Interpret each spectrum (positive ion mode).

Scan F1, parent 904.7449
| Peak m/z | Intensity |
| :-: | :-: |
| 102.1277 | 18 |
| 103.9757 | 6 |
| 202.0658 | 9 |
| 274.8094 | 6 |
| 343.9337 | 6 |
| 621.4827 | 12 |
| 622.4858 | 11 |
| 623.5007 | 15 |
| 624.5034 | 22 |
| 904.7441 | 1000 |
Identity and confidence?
Ion formula C57H100NaO6+; adduct and structure open. What was isolated is the M+1 isotope of that ion. RT = 706 s Energy setting: 23.

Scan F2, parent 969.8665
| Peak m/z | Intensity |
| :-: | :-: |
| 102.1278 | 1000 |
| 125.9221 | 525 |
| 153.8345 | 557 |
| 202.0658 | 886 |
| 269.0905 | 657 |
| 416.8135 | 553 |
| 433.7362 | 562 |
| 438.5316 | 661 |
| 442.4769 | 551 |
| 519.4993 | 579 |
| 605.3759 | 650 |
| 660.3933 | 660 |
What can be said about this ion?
Best ion formula, uncertain: C62H114NO6+. What was isolated is the M+1 isotope of that ion. RT = 707 s Energy setting: 23.

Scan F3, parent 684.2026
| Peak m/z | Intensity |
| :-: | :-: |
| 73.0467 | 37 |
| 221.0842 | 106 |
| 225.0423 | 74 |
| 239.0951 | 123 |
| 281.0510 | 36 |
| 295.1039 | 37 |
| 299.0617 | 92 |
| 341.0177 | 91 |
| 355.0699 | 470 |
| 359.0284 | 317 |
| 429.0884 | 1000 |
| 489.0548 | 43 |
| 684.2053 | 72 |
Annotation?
Reads as siloxane background ion. RT = 707 s Energy setting: 23.

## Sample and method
Organism or sample type: Homo sapiens
MS platform: Thermo Orbitrap Exploris 240
Study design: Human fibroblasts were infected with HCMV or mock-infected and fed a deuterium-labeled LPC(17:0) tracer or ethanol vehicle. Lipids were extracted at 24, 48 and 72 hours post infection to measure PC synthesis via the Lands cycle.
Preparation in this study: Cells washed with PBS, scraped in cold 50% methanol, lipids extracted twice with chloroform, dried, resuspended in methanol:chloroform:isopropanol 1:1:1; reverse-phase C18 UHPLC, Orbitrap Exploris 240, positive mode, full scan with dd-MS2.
Sample metadata: time: 48 hours post infection; material: cultured fibroblast cells; treatment: HCMV infection (TB40/E-GFP); strain: HFF-hTERT fibroblasts
Study: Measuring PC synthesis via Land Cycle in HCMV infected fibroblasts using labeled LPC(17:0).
